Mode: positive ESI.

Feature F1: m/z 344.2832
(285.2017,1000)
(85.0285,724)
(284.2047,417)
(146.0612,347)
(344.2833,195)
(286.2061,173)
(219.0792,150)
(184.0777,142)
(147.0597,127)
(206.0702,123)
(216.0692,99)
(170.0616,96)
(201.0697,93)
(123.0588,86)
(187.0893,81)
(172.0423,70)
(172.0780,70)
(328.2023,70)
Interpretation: Ion formula probably C19H38NO4+. Some main peaks are unassigned, so the spectrum may be mixed. Observed at 320 s.

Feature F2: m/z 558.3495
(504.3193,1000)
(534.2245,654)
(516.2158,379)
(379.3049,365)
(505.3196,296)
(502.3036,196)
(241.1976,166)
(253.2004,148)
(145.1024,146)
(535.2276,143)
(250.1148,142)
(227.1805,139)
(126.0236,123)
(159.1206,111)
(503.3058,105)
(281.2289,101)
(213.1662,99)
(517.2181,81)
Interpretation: Fragment formulas: 504.3193 C29H46NO4S+, 253.2004 C16H29S+, 241.1976 C18H25+. C29H52NO7S+; most likely C29H51NO7S as [M+H]+. No structure assigned. Likely class: Steroids and steroid derivatives. Estimated probability 0.88. Observed at 304 s.
Structure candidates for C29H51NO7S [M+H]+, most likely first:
- CC(CCCC(C)C1CCC2C3C(O)CC4CC(O)CCC4(C)C3CC(O)C12C)C(=O)NCCS(=O)(=O)O, p=0.44
- not listed, p=0.56

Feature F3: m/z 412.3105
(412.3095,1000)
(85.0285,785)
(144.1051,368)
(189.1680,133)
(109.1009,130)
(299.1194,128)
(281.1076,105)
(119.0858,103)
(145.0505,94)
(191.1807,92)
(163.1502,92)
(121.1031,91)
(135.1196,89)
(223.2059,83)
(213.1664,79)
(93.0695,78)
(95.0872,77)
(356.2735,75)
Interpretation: Composition C23H42NO5+; not identified further. A better scan would help confirm this. Estimated probability 0.95. Observed at 325 s.

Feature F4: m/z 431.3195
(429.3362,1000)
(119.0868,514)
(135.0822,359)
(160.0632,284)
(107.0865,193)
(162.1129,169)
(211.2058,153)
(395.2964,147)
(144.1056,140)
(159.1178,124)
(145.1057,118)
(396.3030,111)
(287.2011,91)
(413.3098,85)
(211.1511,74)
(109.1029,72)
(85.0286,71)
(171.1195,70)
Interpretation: Fragment formulas: 135.0822 C9H11O+, 119.0868 C9H11+, 107.0865 C8H11+. Ion formula probably C27H43O4+. Observed at 346 s.

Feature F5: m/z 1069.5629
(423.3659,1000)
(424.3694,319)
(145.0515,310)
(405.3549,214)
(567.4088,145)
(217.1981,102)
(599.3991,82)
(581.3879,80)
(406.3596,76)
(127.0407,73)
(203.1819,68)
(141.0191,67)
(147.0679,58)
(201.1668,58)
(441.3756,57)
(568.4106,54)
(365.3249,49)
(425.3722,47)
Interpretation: Main product ions: 599.3991 C36H55O7+, 423.3659 C30H47O+, 405.3549 C30H45+, 217.1981 C16H25+, 145.0515 C6H9O4+, 127.0407 C6H7O3+. [M+H]+ of C54H84O21; probably Soyasaponin bg, CC1=C(O)C(=O)CC(OC2CC(C)(C)CC3C4=CCC5C6(C)CCC(OC7OC(C(=O)O)C(O)C(O)C7OC7OC(CO)C(O)C(O)C7OC7OC(C)C(O)C(O)C7O)C(C)(CO)C6CCC5(C)C4(C)CCC23C)O1 or a near isomer. Estimated probability 0.72. Observed at 333 s.
Structure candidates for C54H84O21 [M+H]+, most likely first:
- Soyasaponin bg, CC1=C(O)C(=O)CC(OC2CC(C)(C)CC3C4=CCC5C6(C)CCC(OC7OC(C(=O)O)C(O)C(O)C7OC7OC(CO)C(O)C(O)C7OC7OC(C)C(O)C(O)C7O)C(C)(CO)C6CCC5(C)C4(C)CCC23C)O1, p=0.72
- not listed, p=0.28

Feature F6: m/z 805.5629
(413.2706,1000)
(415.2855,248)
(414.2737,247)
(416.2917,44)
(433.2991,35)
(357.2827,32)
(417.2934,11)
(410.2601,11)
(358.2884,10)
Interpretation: [M+Na]+ of C48H78O8; a weak lead is CC(CCC(=O)O)C1CCC2C3C(O)CC4CC(OC(=O)CCC(C)C5CCC6C7C(O)CC8CC(O)CCC8(C)C7CC(O)C56C)CCC4(C)C3CCC12C or something close to it. This ion alone may not settle the call. Estimated probability 0.50. Observed at 362 s.

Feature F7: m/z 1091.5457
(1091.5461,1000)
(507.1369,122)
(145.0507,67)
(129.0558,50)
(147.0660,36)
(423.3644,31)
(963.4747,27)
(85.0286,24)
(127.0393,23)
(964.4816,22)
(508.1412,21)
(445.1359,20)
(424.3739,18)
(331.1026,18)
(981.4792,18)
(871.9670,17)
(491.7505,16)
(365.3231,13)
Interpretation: Peaks explained: 147.0660 C6H11O4+, 145.0507 C6H9O4+, 129.0558 C6H9O3+. [M+Na]+ of C54H84O21; probably Soyasaponin bg, CC1=C(O)C(=O)CC(OC2CC(C)(C)CC3C4=CCC5C6(C)CCC(OC7OC(C(=O)O)C(O)C(O)C7OC7OC(CO)C(O)C(O)C7OC7OC(C)C(O)C(O)C7O)C(C)(CO)C6CCC5(C)C4(C)CCC23C)O1 or a near isomer. Likely class: Prenol lipids. Estimated probability 0.81. Observed at 335 s.
Structure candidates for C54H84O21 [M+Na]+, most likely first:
- Soyasaponin bg, CC1=C(O)C(=O)CC(OC2CC(C)(C)CC3C4=CCC5C6(C)CCC(OC7OC(C(=O)O)C(O)C(O)C7OC7OC(CO)C(O)C(O)C7OC7OC(C)C(O)C(O)C7O)C(C)(CO)C6CCC5(C)C4(C)CCC23C)O1, p=0.81
- not listed, p=0.19

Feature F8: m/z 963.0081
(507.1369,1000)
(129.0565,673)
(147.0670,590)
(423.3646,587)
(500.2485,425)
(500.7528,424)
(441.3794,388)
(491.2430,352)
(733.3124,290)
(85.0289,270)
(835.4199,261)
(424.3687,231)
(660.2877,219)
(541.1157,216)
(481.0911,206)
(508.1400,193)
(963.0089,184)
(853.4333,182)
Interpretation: Small ions: 129.0565 C6H9O3+, 85.0289 C4H5O2+. Observed at 317 s.

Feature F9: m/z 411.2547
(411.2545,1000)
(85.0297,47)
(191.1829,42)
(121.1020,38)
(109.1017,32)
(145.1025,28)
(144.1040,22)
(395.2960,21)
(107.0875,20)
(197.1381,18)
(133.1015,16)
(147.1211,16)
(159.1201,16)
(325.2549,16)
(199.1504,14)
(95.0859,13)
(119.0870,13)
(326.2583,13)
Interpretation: [M+Na]+ of C24H36O4; best candidate, uncertain: 3,12-Diketocholanic acid, CC(CCC(=O)O)C1CCC2C3CCC4CC(=O)CCC4(C)C3CC(=O)C12C. Likely class: Steroids and steroid derivatives. A better scan would help confirm this. Estimated probability 0.56. Observed at 343 s.
Structure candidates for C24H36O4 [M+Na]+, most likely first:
- 3,12-Diketocholanic acid, CC(CCC(=O)O)C1CCC2C3CCC4CC(=O)CCC4(C)C3CC(=O)C12C, p=0.56
- CC(C=CC(=O)O)C1CCC2C3C(=O)CC4CC(O)CCC4(C)C3CCC12C, p=0.06
- not listed, p=0.38

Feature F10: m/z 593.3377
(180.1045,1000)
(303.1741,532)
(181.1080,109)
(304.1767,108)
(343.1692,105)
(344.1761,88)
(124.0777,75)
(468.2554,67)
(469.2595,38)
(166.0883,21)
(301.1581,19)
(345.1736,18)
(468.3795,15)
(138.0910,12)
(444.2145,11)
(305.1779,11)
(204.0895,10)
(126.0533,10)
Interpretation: [M+H]+ of C33H44N4O6; best candidate, uncertain: Urobilinogen, CCC1=C(C)C(Cc2[nH]c(Cc3[nH]c(CC4NC(=O)C(C)=C4CC)c(C)c3CCC(=O)O)c(CCC(=O)O)c2C)NC1=O. Likely class: Tetrapyrroles and derivatives. Estimated probability 0.65. Observed at 320 s.
Structure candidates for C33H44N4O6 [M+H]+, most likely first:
- Urobilinogen, CCC1=C(C)C(Cc2[nH]c(Cc3[nH]c(CC4NC(=O)C(C)=C4CC)c(C)c3CCC(=O)O)c(CCC(=O)O)c2C)NC1=O, p=0.65
- CCC1=C(C)C(Cc2[nH]c(Cc3[nH]c(CC4NC(=O)C(CC)=C4C)c(C)c3CCC(=O)O)c(CCC(=O)O)c2C)NC1=O, p=0.06
- not listed, p=0.29

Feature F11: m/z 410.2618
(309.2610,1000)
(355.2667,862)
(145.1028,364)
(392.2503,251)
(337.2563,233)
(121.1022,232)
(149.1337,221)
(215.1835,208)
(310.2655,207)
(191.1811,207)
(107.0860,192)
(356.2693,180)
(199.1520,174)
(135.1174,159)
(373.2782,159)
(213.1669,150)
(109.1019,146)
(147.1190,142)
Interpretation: Neutral losses: H2O to 392.2503. Small ions: 149.1337 C11H17+, 145.1028 C11H13+, 135.1174 C10H15+, 121.1022 C9H13+, 107.0860 C8H11+. Observed at 341 s.

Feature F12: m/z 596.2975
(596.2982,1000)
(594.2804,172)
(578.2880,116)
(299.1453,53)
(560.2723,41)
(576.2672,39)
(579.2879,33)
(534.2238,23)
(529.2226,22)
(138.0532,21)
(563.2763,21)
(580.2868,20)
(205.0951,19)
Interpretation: Ranked ion formulas (unconfirmed): C26H46NO14+ (score 0.48, explains 87%). Neutral losses: H2O to 578.2880. Observed at 307 s.

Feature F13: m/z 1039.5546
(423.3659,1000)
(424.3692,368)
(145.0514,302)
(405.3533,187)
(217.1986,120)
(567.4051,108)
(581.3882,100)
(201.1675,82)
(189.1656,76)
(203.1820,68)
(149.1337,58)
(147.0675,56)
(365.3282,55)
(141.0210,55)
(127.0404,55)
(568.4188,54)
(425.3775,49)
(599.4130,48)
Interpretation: [M+H]+ of C53H82O20; probably 3-Rha(1-2)Ara(1-2)GluA-22-DDMP Soyasaponenol B (NMR), CC1=C(O)C(=O)CC(OC2CC(C)(C)CC3C4=CCC5C6(C)CCC(OC7OC(C(=O)O)C(O)C(O)C7OC7OCC(O)C(O)C7OC7OC(C)C(O)C(O)C7O)C(C)(CO)C6CCC5(C)C4(C)CCC23C)O1 or a near isomer. Likely class: Organooxygen compounds. Estimated probability 0.79. Observed at 341 s.
Structure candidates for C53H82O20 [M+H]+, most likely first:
- 3-Rha(1-2)Ara(1-2)GluA-22-DDMP Soyasaponenol B (NMR), CC1=C(O)C(=O)CC(OC2CC(C)(C)CC3C4=CCC5C6(C)CCC(OC7OC(C(=O)O)C(O)C(O)C7OC7OCC(O)C(O)C7OC7OC(C)C(O)C(O)C7O)C(C)(CO)C6CCC5(C)C4(C)CCC23C)O1, p=0.79
- not listed, p=0.21

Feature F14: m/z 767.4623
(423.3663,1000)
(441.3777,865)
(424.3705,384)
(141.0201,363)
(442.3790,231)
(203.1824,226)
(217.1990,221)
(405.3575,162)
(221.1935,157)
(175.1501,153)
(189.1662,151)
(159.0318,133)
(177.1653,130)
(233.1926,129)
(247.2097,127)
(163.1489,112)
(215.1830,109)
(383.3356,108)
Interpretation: Fragments: 441.3777 C30H49O2+, 423.3663 C30H47O+. [M+H]+ of C41H66O13; probably Soyasaponin IV, CC1(C)CC(O)C2(C)CCC3(C)C(=CCC4C5(C)CCC(OC6OC(C(=O)O)C(O)C(O)C6OC6OCC(O)C(O)C6O)C(C)(CO)C5CCC43C)C2C1 or a near isomer. Estimated probability 0.85. Observed at 327 s.
Structure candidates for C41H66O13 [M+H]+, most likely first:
- Soyasaponin IV, CC1(C)CC(O)C2(C)CCC3(C)C(=CCC4C5(C)CCC(OC6OC(C(=O)O)C(O)C(O)C6OC6OCC(O)C(O)C6O)C(C)(CO)C5CCC43C)C2C1, p=0.31
- CC1(C)CC(O)C2(C)CCC3(C)C(=CCC4C5(C)CCC(OC6OC(C(=O)O)C(O)C(O)C6OC6OC(CO)C(O)C6O)C(C)(CO)C5CCC43C)C2C1, p=0.05
- not listed, p=0.64

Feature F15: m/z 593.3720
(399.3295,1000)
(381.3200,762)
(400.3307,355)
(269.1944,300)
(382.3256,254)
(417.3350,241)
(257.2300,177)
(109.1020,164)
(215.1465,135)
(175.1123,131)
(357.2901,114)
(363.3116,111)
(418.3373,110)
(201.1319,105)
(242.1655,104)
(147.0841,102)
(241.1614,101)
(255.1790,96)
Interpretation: C33H53O9+; most likely C33H52O9 as [M+H]+. No structure assigned. Estimated probability 0.72. Observed at 355 s.

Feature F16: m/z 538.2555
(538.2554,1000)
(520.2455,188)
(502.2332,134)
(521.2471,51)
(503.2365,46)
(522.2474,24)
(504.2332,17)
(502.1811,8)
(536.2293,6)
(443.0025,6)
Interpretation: Ion formula probably C30H34F2N3O4+. A better scan would help confirm this. Estimated probability 0.69. Observed at 300 s.
Structure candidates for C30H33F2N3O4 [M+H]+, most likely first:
- CC(C)(O)c1ccc(CN2CCC(c3ccc4ncc(C5CCC(=O)NC5=O)cc4c3F)C(C)(O)C2)cc1F, p=0.20
- Cc1cccc(C(F)F)c1Oc1ccc(C(C)(C)O)cc1-c1cn(C)c(=O)c2[nH]c(C(=O)NC(C)(C)C)cc12, p=0.05
- not listed, p=0.75

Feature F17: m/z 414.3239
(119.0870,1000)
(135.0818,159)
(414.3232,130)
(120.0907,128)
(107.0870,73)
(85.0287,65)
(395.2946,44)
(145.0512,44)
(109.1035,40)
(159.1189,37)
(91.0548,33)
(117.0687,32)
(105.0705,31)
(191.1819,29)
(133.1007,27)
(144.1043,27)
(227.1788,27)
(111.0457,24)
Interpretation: Main product ions: 135.0818 C9H11O+, 119.0870 C9H11+. Ion formula probably C23H44NO5+. Estimated probability 0.88. Observed at 346 s.

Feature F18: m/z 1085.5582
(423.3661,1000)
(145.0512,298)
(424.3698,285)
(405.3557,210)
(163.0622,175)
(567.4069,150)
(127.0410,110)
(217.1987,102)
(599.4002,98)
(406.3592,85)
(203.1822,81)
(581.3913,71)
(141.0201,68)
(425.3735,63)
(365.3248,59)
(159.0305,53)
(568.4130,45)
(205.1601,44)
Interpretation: Fragment formulas: 423.3661 C30H47O+, 145.0512 C6H9O4+. [M+H]+ of C54H84O22; probably CC1=C(O)C(=O)CC(OC2CC(C)(C)CC3C4=CCC5C6(C)CCC(OC7OC(C(=O)O)C(O)C(O)C7OC7OC(CO)C(O)C(O)C7OC7OC(CO)C(O)C(O)C7O)C(C)(CO)C6CCC5(C)C4(C)CCC23C)O1 or a near isomer. Likely class: Prenol lipids. Estimated probability 0.70. Observed at 329 s.
Structure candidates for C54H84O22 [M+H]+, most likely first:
- CC1=C(O)C(=O)CC(OC2CC(C)(C)CC3C4=CCC5C6(C)CCC(OC7OC(C(=O)O)C(O)C(O)C7OC7OC(CO)C(O)C(O)C7OC7OC(CO)C(O)C(O)C7O)C(C)(CO)C6CCC5(C)C4(C)CCC23C)O1, p=0.70
- CC1=C(O)C(=O)CC(OC23CCC(C)(C)CC2C2=CCC4C5(C)CCC(OC6OC(C(=O)O)C(O)C(O)C6OC6OC(CO)C(O)C(O)C6OC6OC(CO)C(O)C(O)C6O)C(C)(CO)C5CCC4(C)C2(C)CC3C)O1, p=0.07
- not listed, p=0.23

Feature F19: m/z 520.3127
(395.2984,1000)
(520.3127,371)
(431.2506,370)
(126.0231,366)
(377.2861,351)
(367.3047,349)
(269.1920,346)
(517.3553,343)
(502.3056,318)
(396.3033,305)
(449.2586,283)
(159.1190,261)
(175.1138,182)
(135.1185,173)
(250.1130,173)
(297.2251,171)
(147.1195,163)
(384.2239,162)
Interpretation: Ranked ion formulas (unconfirmed): C29H46NO5S+ (score 0.68, explains 85%). Assuming C29H46NO5S+: fragments: 502.3056 C29H44NO4S+, 395.2984 C27H39O2+, 377.2861 C27H37O+, 269.1920 C19H25O+, 159.1190 C12H15+, 126.0231 C2H8NO3S+. Observed at 355 s.

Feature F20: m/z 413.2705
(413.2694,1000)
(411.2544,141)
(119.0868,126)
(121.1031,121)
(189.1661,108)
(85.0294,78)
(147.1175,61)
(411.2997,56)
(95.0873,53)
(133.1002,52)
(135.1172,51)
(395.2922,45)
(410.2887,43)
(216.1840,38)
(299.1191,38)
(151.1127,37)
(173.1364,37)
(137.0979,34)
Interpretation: Composition C24H38NaO4+; not identified further. A better scan would help confirm this. Estimated probability 0.95. Observed at 328 s.

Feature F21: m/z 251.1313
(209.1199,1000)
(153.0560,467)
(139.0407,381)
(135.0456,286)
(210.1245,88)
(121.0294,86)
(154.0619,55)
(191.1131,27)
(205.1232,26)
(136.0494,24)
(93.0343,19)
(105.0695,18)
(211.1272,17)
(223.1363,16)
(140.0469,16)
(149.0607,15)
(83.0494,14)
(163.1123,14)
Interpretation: Peaks explained: 209.1199 C12H17O3+, 153.0560 C8H9O3+, 139.0407 C7H7O3+, 135.0456 C8H7O2+, 121.0294 C7H5O2+. C14H19O4+; most likely C14H18O4 as [M+H]+. No structure assigned. Estimated probability 0.79. Observed at 326 s.

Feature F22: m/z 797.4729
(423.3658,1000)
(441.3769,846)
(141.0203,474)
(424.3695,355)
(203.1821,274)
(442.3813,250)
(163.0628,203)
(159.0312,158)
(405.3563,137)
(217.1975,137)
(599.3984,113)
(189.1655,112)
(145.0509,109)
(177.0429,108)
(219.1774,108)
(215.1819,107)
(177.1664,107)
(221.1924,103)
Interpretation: Fragments: 441.3769 C30H49O2+, 423.3658 C30H47O+. [M+H]+ of C42H68O14; a weak lead is Soyasaponin III, CC1(C)CC(O)C2(C)CCC3(C)C(=CCC4C5(C)CCC(OC6OC(C(=O)O)C(O)C(O)C6OC6OC(CO)C(O)C(O)C6O)C(C)(CO)C5CCC43C)C2C1 or something close to it. Likely class: Prenol lipids. Estimated probability 0.69. Observed at 323 s.
Structure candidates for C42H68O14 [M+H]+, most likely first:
- Soyasaponin III, CC1(C)CC(O)C2(C)CCC3(C)C(=CCC4C5(C)CCC(OC6OC(C(=O)O)C(O)C(O)C6OC6OC(CO)C(O)C(O)C6O)C(C)(CO)C5CCC43C)C2C1, p=0.69
- CC1(C)CC2C3=CCC4C5(C)CCC(OC6OC(C(=O)O)C(O)C(O)C6OC6OC(CO)C(O)C(O)C6O)C(C)(CO)C5CCC4(C)C3(C)CCC2(C)CC1O, p=0.07
- not listed, p=0.24

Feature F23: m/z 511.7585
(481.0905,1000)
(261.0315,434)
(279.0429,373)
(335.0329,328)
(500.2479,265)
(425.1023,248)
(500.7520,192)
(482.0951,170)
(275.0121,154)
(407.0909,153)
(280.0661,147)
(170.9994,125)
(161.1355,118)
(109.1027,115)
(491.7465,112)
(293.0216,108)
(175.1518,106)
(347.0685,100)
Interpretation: Small ions: 109.1027 C8H13+. Observed at 317 s.

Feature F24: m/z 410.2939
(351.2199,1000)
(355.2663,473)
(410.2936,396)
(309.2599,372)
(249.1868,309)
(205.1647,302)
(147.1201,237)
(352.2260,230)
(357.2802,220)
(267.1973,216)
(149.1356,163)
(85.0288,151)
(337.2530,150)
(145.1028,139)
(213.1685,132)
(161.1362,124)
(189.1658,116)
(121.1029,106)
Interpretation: Peaks explained: 351.2199 C20H31O5+, 267.1973 C16H27O3+, 249.1868 C16H25O2+, 189.1658 C14H21+, 145.1028 C11H13+, 85.0288 C4H5O2+. Composition C23H40NO5+; not identified further. Observed at 336 s.

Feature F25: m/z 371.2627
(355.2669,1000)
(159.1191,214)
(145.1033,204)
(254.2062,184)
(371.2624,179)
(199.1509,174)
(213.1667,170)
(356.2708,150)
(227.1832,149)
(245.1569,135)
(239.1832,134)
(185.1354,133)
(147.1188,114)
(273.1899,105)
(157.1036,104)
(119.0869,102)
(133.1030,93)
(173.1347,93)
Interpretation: Fragment formulas: 245.1569 C16H21O2+, 213.1667 C16H21+, 199.1509 C15H19+, 159.1191 C12H15+, 147.1188 C11H15+, 145.1033 C11H13+. Composition C24H35O3+; not identified further. Some main peaks are unassigned, so the spectrum may be mixed. Observed at 310 s.

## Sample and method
Organism: Acinonyx jubatus
MS platform: maXis
Run details: health: healthy; material: feces
Dataset: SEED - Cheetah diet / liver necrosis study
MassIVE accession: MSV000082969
